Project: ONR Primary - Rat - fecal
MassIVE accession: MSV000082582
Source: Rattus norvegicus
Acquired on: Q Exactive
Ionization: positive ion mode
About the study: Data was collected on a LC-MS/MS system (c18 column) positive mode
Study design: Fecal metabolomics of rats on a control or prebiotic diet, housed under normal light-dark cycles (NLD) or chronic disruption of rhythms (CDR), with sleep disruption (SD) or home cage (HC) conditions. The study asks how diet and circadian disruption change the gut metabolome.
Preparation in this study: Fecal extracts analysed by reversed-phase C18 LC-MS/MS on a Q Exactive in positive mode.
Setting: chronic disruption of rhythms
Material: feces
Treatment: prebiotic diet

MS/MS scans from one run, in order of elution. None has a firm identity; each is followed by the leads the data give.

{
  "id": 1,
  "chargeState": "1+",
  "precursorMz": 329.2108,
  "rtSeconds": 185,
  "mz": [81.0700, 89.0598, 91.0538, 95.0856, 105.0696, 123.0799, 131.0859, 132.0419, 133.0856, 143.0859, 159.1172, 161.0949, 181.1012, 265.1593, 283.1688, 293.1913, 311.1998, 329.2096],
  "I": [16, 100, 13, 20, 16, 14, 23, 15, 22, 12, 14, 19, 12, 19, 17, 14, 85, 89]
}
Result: Ion C21H29O3+, likely [M+H]+ of C21H28O3; structure open. Likely class: Steroids and steroid derivatives.
Peak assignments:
  81.0700: C6H9+
  91.0538: C7H7+
  95.0856: C7H11+
  105.0696: C8H9+
  123.0799: C8H11O+
  131.0859: C10H11+
  143.0859: C11H11+
  159.1172: C12H15+
  181.1012: C14H13+
  265.1593: C19H21O+ loss of C2H8O2
  283.1688: C19H23O2+ loss of C2H6O
  311.1998: C21H27O2+ loss of H2O
  329.2096: C21H29O3+ (precursor)
Structure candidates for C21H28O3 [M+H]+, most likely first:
  C#CC1(O)CCC2C3C(O)C=C4CC(=O)CCC4(C)C3CCC21C 19%
  C#CC1(O)CCC2C3CC(O)C4=CC(=O)CCC4(C)C3CCC21C 11%
  C#CC1(O)CCC2C3CC(O)C4=CC(=O)CCC4C3CCC21CC 5%
  Segesterone, C=C1CC2C3CCC4=CC(=O)CCC4C3CCC2(C)C1(O)C(C)=O 5%
  C#CC1CC2CC(=O)C3C4CCC(=O)C4(C)CCC3C2(C)CC1O 4%
  other 56%

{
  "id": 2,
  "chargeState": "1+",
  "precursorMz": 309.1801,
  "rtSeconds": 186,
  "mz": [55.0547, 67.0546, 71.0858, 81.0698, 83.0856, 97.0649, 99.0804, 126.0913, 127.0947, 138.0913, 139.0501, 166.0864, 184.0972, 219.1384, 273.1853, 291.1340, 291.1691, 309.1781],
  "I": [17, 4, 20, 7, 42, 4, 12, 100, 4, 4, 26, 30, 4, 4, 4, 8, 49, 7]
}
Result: Ion formula probably C16H25N2O4+. The call may need more than this one scan.
Peak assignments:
  55.0547: C4H7+
  71.0858: C5H11+
  81.0698: C6H9+
  83.0856: C6H11+
  99.0804: C6H11O+
  126.0913: C7H12NO+
  139.0501: C6H7N2O2+
  166.0864: C9H12NO2+
  219.1384: C14H19O2+ loss of C2H6N2O2
  291.1691: C16H23N2O3+ loss of H2O
  309.1781: C16H25N2O4+ (precursor)

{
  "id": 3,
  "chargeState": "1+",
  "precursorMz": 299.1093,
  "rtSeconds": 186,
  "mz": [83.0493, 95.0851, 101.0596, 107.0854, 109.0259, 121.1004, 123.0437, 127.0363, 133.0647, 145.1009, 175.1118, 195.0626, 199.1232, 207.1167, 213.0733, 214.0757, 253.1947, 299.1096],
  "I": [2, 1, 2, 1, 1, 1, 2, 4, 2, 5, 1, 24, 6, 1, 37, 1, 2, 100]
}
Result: [M+Na]+ of C12H20O7; best candidate, uncertain: 3R-[3R-(3R-Hydroxybutyryloxy)-butyryloxy)buteric acid, CC(O)CC(=O)OC(C)CC(=O)OC(C)CC(=O)O.
Peak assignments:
  83.0493: C5H7O+
  101.0596: C5H9O2+
  123.0437: C7H7O2+
  127.0363: C4H8NaO3+
  133.0647: C9H9O+
  145.1009: C11H13+
  195.0626: C8H12NaO4+
  213.0733: C8H14NaO5+ loss of C4H6O2
  299.1096: C12H20NaO7+ (precursor)
Structure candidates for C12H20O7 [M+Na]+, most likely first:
  3R-[3R-(3R-Hydroxybutyryloxy)-butyryloxy)buteric acid, CC(O)CC(=O)OC(C)CC(=O)OC(C)CC(=O)O 55%
  2-[3-(4-hydroxybutanoyloxy)butanoyloxy]butanoic acid, CCC(OC(=O)CC(C)OC(=O)CCCO)C(=O)O 3%
  other 42%

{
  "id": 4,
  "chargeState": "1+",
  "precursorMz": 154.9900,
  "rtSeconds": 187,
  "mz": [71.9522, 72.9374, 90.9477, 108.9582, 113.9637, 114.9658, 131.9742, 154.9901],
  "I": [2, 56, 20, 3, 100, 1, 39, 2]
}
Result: Likely inorganic or metal-containing ion.

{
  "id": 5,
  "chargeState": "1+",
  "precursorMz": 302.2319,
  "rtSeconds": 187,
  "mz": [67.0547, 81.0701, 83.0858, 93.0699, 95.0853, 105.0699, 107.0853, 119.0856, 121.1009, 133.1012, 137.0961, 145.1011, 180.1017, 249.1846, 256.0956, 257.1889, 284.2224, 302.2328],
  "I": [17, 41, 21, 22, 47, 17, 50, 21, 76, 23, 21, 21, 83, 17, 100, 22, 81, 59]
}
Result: Ion formula probably C16H32NO4+.
Peak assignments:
  67.0547: C5H7+
  81.0701: C6H9+
  83.0858: C6H11+
  93.0699: C7H9+
  95.0853: C7H11+
  105.0699: C8H9+
  107.0853: C8H11+
  119.0856: C9H11+
  121.1009: C9H13+
  133.1012: C10H13+
  137.0961: C9H13O+
  145.1011: C11H13+
  249.1846: C16H25O2+ loss of 2 H2O + NH3
  284.2224: C16H30NO3+ loss of H2O
  302.2328: C16H32NO4+ (precursor)

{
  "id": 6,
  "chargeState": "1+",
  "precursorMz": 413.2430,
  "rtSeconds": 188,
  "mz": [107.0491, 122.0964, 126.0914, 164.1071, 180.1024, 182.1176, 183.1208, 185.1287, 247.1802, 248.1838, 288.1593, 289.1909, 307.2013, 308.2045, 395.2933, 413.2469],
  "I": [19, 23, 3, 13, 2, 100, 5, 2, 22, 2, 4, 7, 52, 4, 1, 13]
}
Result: Ion formula probably C24H33N2O4+.
Peak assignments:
  107.0491: C7H7O+
  122.0964: C8H12N+
  164.1071: C10H14NO+
  182.1176: C10H16NO2+
  247.1802: C15H23N2O+
  289.1909: C17H25N2O2+
  307.2013: C17H27N2O3+
  413.2469: C24H33N2O4+ (precursor)

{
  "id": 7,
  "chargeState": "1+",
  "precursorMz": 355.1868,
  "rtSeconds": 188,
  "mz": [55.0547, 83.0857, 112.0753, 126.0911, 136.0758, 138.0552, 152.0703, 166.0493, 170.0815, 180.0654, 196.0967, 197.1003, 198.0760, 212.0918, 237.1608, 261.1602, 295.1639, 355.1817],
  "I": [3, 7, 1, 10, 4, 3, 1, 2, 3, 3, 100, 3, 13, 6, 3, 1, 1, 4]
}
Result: Low-mass fragments fit 126.0911 C7H12NO+, 83.0857 C6H11+. Candidate ion formulas, none certain: C17H27N2O6+, score 0.22.

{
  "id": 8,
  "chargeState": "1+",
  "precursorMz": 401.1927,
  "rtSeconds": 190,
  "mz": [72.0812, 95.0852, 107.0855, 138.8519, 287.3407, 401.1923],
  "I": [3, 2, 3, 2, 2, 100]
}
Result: Ion formula probably C21H30NaO6+.

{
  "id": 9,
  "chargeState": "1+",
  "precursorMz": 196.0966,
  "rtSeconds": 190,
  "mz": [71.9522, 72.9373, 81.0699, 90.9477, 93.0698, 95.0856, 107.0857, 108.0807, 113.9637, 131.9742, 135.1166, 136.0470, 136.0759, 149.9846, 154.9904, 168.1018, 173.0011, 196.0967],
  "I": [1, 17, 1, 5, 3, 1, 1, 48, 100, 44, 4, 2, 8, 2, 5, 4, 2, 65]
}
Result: The ion is C10H14NO3+. A better scan would help confirm this. Much of the strong signal is not assigned to this ion.

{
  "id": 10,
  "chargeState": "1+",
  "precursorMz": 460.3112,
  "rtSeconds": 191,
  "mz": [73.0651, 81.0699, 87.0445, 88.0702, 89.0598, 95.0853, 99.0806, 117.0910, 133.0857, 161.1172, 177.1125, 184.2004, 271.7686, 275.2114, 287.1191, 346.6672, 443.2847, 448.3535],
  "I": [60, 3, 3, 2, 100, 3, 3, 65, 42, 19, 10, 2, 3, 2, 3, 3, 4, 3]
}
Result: [M+NH4]+ of C20H42O10, probably PEG-10EO, CCOCCOCCOCCOCCOCCOCCOCCOCCOCCO. Likely class: Organooxygen compounds.
Peak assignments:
  73.0651: C4H9O+ (*CCOCC)
  89.0598: C4H9O2+
  117.0910: C6H13O2+ (*CCOCCOCC)
  133.0857: C6H13O3+
  161.1172: C8H17O3+ (*CCOCCOCCOCC)
  177.1125: C8H17O4+
Structure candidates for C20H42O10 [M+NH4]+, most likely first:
  PEG-10EO, CCOCCOCCOCCOCCOCCOCCOCCOCCOCCO 74%
  other 26%

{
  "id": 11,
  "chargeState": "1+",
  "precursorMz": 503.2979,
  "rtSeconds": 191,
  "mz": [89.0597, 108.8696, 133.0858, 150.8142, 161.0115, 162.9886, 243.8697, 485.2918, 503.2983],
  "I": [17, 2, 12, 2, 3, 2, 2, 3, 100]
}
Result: Ion C27H44NaO7+, likely [M+Na]+ of C27H44O7; structure open. A better scan would help confirm this.
Structure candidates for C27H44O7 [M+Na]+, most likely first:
  Ecdysterone, CC(C)(O)CCC(O)C(C)(O)C1CCC2(O)C3=CC(=O)C4CC(O)C(O)CC4(C)C3CCC12C 8%
  25S-Inokosterone, CC(CO)CCC(O)C(C)(O)C1CCC2(O)C3=CC(=O)C4CC(O)C(O)CC4(C)C3CCC12C 7%
  CC(C(O)CCC(C)(C)O)C1CCC2(O)C3=CC(=O)C4(O)CC(O)C(O)CC4(C)C3CCC12C 6%
  Ajugasterone C, CC(C)CCC(O)C(C)(O)C1CCC2(O)C3=CC(=O)C4CC(O)C(O)CC4(C)C3C(O)CC12C 5%
  CC(CCCC(C)(O)C(O)O)C1CCC2(O)C3=CC(=O)C4CC(O)C(O)CC4(C)C3CCC12C 3%
  other 71%

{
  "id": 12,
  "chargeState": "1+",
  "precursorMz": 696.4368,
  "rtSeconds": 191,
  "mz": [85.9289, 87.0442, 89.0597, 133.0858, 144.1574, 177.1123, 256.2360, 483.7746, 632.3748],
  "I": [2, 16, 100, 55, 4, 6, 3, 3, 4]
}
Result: [M+NH4]+ of C30H62O16, probably HO-PEG15-OH, OCCOCCOCCOCCOCCOCCOCCOCCOCCOCCOCCOCCOCCOCCOCCO.
Peak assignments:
  87.0442: C4H7O2+
  89.0597: C4H9O2+ (*CCOCCO)
  133.0858: C6H13O3+ (*CCOCCOCCO)
  177.1123: C8H17O4+ (*CCOCCOCCOCCO)
Structure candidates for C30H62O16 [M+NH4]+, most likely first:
  HO-PEG15-OH, OCCOCCOCCOCCOCCOCCOCCOCCOCCOCCOCCOCCOCCOCCOCCO 88%
  other 12%

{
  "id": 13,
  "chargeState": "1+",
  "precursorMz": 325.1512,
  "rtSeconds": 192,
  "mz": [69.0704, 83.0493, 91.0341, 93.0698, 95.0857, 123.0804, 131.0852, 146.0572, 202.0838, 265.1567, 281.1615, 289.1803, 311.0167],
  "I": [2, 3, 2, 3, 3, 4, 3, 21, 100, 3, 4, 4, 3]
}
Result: Ion C17H22N2NaO3+, likely [M+Na]+ of C17H22N2O3; structure open.
Peak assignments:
  146.0572: C7H9NNaO+
  202.0838: C10H13NNaO2+

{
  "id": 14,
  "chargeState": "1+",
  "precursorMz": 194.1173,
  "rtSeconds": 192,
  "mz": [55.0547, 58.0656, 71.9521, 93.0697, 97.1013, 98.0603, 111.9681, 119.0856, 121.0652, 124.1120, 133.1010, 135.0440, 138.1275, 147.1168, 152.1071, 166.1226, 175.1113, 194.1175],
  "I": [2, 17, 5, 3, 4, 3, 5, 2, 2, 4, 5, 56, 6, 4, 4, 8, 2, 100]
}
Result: [M]+ of C11H16NO2; a weak lead is (4-carboxyphenyl)methyl-trimethylazanium, C[N+](C)(C)Cc1ccc(C(=O)O)cc1 or something close to it.
Peak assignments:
  58.0656: C3H8N+
  93.0697: C7H9+
  97.1013: C7H13+ loss of C4H3NO2
  98.0603: C5H8NO+ loss of C6H8O
  124.1120: C8H14N+ loss of C3H2O2
  133.1010: C10H13+ loss of CH3NO2
  135.0440: C8H7O2+ loss of C3H9N
  138.1275: C9H16N+ loss of C2O2
  152.1071: C9H14NO+ loss of C2H2O
  166.1226: C10H16NO+ loss of CO
  194.1175: C11H16NO2+ (precursor)
Structure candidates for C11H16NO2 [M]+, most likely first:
  (4-carboxyphenyl)methyl-trimethylazanium, C[N+](C)(C)Cc1ccc(C(=O)O)cc1 44%
  (3-carboxyphenyl)methyl-trimethylazanium, C[N+](C)(C)Cc1cccc(C(=O)O)c1 6%
  other 50%

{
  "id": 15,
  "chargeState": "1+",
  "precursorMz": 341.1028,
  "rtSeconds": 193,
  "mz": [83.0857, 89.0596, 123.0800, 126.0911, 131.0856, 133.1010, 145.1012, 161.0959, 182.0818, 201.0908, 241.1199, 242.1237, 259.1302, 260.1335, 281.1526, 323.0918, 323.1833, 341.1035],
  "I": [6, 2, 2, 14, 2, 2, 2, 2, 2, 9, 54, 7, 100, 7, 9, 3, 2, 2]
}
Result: Low-mass fragments fit 126.0911 C7H12NO+, 83.0857 C6H11+.
